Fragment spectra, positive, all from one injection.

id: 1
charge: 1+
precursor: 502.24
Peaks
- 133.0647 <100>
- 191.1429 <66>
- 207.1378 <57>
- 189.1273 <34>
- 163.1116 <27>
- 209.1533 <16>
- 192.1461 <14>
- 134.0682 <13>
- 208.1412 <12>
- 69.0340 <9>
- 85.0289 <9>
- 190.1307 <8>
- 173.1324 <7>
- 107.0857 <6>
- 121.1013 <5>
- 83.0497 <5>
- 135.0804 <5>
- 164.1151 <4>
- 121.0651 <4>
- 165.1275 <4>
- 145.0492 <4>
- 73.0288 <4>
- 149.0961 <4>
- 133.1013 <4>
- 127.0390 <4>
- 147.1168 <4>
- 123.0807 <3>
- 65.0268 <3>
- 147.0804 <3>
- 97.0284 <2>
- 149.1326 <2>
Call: By mass alone: 173.1324 C13H17+, 163.1116 C11H15O+, 107.0857 C8H11+, 85.0289 C4H5O2+, 69.0340 C4H5O+. It comes off at 2.1 min.

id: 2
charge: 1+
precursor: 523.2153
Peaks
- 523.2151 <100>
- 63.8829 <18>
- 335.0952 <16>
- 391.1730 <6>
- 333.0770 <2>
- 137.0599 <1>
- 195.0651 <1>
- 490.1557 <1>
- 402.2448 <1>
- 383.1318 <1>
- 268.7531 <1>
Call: By mass alone: 137.0599 C8H9O2+. It comes off at 2.1 min.

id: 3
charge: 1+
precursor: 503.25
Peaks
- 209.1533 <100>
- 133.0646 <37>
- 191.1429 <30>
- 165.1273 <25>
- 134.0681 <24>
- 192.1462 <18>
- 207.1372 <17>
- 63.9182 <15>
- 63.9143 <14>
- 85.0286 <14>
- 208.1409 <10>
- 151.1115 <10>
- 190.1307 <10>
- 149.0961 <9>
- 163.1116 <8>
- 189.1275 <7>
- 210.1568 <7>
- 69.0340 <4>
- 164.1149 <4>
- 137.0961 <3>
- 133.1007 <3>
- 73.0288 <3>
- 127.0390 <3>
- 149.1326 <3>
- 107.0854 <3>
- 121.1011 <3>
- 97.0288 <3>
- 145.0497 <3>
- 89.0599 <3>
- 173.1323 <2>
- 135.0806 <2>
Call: By mass alone: 165.1273 C11H17O+, 163.1116 C11H15O+, 151.1115 C10H15O+, 149.0961 C10H13O+, 133.0646 C9H9O+, 85.0286 C4H5O2+. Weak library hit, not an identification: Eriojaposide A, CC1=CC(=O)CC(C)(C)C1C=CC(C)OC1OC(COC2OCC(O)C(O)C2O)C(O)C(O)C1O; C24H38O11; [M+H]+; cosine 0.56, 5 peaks. It comes off at 2.1 min.

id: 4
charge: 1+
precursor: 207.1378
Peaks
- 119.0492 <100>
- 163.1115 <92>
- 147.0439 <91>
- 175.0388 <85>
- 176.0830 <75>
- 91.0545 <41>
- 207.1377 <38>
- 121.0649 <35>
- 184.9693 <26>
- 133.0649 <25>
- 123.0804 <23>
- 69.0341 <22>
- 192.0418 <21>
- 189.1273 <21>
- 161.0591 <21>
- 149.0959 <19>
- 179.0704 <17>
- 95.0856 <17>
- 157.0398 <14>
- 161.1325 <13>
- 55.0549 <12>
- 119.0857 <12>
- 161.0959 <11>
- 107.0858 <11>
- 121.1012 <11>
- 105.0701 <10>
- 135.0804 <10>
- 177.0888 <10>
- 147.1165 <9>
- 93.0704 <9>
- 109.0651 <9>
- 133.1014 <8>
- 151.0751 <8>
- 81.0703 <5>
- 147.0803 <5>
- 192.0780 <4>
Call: By mass alone: 163.1115 C11H15O+, 161.1325 C12H17+, 161.0959 C11H13O+, 149.0959 C10H13O+, 147.1165 C11H15+, 135.0804 C9H11O+, 123.0804 C8H11O+, 121.0649 C8H9O+, 119.0857 C9H11+, 109.0651 C7H9O+, 107.0858 C8H11+, 105.0701 C8H9+, 95.0856 C7H11+, 93.0704 C7H9+, 91.0545 C7H7+, 69.0341 C4H5O+. Commonly read as 91.0545 (benzyl or tropylium), though other structures fit. It comes off at 2.1 min.

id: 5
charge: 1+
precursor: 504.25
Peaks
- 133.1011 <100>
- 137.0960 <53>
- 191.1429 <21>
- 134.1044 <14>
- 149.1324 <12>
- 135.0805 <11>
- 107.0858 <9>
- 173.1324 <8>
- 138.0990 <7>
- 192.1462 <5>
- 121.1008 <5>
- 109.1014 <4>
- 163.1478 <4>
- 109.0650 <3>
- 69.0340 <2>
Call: Tentative composition C24H39O11+. The selected precursor is its M+1 isotope peak. Confidence 0.57. It comes off at 2.1 min.

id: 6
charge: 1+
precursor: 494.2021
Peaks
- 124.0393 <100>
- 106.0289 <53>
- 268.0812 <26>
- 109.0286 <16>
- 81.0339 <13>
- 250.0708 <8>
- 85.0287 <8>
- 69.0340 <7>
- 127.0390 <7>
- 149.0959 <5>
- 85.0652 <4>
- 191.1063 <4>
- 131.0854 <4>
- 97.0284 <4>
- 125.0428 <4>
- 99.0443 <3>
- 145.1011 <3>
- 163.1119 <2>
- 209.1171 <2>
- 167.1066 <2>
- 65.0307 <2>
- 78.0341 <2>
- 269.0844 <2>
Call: By mass alone: 149.0959 C10H13O+, 127.0390 C6H7O3+, 124.0393 C6H6NO2+, 109.0286 C6H5O2+, 85.0287 C4H5O2+, 81.0339 C5H5O+, 69.0340 C4H5O+. It comes off at 2.2 min.

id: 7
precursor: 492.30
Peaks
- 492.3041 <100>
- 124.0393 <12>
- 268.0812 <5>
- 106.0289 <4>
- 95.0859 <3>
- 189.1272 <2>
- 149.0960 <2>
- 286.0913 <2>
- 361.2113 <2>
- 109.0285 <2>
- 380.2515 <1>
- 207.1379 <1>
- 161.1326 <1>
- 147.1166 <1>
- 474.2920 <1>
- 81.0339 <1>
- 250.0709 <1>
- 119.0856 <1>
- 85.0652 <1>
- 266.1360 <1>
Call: By mass alone: 161.1326 C12H17+, 149.0960 C10H13O+, 147.1166 C11H15+, 124.0393 C6H6NO2+, 119.0856 C9H11+, 109.0285 C6H5O2+, 95.0859 C7H11+, 85.0652 C5H9O+, 81.0339 C5H5O+. It comes off at 2.2 min.

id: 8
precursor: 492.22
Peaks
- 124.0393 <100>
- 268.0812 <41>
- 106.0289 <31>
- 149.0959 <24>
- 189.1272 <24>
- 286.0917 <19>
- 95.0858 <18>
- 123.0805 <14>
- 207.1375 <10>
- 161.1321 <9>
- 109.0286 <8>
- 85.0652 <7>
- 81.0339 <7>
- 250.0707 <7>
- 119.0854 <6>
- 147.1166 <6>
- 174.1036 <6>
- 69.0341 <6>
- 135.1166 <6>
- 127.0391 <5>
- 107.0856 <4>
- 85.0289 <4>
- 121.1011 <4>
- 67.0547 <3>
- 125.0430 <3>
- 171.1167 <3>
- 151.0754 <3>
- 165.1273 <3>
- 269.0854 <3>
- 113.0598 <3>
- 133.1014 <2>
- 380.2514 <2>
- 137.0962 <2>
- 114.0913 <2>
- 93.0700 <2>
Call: By mass alone: 149.0959 C10H13O+, 147.1166 C11H15+, 127.0391 C6H7O3+, 124.0393 C6H6NO2+, 123.0805 C8H11O+, 119.0854 C9H11+, 109.0286 C6H5O2+, 95.0858 C7H11+, 85.0652 C5H9O+, 81.0339 C5H5O+, 69.0341 C4H5O+. It comes off at 2.2 min.

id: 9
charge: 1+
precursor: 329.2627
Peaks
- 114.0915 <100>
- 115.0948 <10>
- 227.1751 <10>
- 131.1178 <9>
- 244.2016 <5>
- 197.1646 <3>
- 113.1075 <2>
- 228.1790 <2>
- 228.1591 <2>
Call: C17H34N3O3+; most likely C17H33N3O3 as [M+H]+. No structure assigned. The selected precursor is its M+1 isotope peak. Confidence 0.72. It comes off at 2.2 min.

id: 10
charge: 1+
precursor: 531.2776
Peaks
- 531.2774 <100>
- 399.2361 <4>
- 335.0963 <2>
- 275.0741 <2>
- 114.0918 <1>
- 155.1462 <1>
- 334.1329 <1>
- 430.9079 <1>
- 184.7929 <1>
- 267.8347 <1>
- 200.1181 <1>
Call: By mass alone: 114.0918 C6H12NO+. It comes off at 2.2 min.

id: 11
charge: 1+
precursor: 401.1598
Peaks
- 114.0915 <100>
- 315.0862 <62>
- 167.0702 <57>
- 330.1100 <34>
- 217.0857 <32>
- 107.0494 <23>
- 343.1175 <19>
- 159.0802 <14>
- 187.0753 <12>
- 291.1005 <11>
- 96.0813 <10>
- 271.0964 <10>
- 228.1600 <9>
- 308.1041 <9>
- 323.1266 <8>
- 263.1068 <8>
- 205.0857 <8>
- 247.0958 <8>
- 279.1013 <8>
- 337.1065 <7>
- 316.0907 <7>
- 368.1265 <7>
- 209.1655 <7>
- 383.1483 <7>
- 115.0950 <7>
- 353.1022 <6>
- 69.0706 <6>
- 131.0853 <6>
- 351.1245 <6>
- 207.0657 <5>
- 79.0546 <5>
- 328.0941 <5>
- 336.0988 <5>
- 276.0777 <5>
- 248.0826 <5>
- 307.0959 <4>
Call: Reads as calcium adduct ion (CaC16H29N2O7+). Confidence 0.50. It comes off at 2.3 min.

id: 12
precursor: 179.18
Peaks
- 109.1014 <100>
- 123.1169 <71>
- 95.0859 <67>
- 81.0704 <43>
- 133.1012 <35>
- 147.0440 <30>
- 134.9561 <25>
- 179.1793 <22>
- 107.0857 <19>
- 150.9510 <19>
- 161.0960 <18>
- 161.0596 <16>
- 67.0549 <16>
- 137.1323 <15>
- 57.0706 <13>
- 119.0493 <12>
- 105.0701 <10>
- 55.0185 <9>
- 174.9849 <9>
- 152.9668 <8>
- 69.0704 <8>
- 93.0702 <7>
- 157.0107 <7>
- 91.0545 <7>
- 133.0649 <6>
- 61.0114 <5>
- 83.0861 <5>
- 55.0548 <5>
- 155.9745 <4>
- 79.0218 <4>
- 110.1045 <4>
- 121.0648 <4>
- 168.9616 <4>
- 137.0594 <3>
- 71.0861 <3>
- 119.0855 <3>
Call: By mass alone: 137.1323 C10H17+, 123.1169 C9H15+, 109.1014 C8H13+, 107.0857 C8H11+, 95.0859 C7H11+, 93.0702 C7H9+, 81.0704 C6H9+, 69.0704 C5H9+, 67.0549 C5H7+. It comes off at 2.3 min.

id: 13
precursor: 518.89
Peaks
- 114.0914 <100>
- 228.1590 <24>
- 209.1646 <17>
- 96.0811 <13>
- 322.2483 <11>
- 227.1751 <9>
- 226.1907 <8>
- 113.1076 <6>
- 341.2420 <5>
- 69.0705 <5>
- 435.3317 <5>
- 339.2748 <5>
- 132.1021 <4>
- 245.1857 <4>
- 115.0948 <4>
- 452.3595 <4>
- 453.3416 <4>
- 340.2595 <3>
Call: By mass alone: 114.0914 C6H12NO+, 113.1076 C6H13N2+, 96.0811 C6H10N+, 69.0705 C5H9+. It comes off at 2.4 min.

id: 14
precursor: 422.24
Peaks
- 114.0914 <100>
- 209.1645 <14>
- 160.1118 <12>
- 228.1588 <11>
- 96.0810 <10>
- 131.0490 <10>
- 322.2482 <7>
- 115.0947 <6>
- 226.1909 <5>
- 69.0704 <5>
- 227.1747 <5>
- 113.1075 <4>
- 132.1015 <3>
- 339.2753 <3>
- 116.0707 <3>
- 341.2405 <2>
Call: By mass alone: 114.0914 C6H12NO+, 96.0810 C6H10N+, 69.0704 C5H9+. It comes off at 2.5 min.

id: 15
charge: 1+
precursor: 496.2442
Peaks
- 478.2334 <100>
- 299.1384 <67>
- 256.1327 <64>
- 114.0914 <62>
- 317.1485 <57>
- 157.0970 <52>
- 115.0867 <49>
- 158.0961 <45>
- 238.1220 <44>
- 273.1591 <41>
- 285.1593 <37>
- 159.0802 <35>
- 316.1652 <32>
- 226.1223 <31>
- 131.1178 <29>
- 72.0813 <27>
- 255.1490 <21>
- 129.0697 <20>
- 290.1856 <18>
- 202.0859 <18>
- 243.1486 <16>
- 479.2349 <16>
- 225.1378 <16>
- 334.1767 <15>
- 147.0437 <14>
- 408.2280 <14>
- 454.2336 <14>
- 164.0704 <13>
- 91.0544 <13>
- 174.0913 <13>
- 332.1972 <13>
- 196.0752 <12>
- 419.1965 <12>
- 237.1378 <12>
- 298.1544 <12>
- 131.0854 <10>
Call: By mass alone: 159.0802 C11H11O+, 157.0970 C7H13N2O2+, 131.1178 C6H15N2O+, 131.0854 C10H11+, 129.0697 C10H9+, 115.0867 C5H11N2O+, 114.0914 C6H12NO+, 91.0544 C7H7+, 72.0813 C4H10N+. It comes off at 2.5 min.

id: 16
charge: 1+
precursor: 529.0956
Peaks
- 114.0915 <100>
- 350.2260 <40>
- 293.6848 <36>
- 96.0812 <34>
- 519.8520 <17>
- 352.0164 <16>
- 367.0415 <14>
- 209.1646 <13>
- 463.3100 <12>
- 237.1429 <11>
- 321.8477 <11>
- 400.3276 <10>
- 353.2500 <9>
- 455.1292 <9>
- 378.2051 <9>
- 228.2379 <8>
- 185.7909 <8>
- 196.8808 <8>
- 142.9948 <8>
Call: By mass alone: 114.0915 C6H12NO+, 96.0812 C6H10N+. It comes off at 2.6 min.

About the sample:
Sample origin: Euphorbiaceae
Acquired on: Q-Exactive Plus
Study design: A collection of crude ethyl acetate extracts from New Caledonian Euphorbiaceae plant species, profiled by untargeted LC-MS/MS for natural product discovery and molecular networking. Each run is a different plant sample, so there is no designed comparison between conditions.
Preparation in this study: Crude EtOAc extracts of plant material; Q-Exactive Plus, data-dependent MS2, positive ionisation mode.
Material: plant crude extract
Method: Q-Exactive Plus, ddMS2, positive mode
Extract: ethyl acetate
Setting: New Caledonia
Project: New Caledonian Euphorbiaceae part1
Keywords: euphorbiaceae, new-caledonia
